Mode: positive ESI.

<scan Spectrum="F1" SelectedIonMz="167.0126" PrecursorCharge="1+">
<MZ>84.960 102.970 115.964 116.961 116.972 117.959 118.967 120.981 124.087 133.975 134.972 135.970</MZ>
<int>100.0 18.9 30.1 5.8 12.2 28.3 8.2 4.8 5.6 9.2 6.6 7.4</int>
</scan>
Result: Likely inorganic or metal-containing ion. Estimated probability 0.80. Observed at 856 s.

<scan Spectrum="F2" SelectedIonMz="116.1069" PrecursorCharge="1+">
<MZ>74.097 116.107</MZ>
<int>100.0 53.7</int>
<annotation>"C4H12N+" "C6H14NO+ precursor"</annotation>
</scan>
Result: Ion formula C6H14NO+; adduct and structure open. A better scan would help confirm this. Estimated probability 0.98. Observed at 804 s.

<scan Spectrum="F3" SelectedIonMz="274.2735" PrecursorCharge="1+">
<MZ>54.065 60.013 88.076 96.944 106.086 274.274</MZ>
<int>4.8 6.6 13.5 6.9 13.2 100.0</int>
<annotation>"" "" "C4H10NO+" "" "C4H12NO2+" "C16H36NO2+ precursor"</annotation>
</scan>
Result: [M+H]+ of C16H35NO2; a weak lead is Lauryldiethanolamine, CCCCCCCCCCCCN(CCO)CCO or something close to it. Estimated probability 0.52. Observed at 137 s.
Structure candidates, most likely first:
Lauryldiethanolamine, CCCCCCCCCCCCN(CCO)CCO as [M+H]+ 0.47
Palmitic acid, CCCCCCCCCCCCCCCC(=O)O as [M+NH4]+ 0.36
other 0.17

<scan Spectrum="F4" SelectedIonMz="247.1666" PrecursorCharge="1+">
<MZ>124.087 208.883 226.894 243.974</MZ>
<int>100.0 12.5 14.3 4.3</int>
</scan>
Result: Possibly a dimer of the ion at 124.087. Observed at 383 s.

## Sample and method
MS platform: Q Exactive
Run type: blank
Method: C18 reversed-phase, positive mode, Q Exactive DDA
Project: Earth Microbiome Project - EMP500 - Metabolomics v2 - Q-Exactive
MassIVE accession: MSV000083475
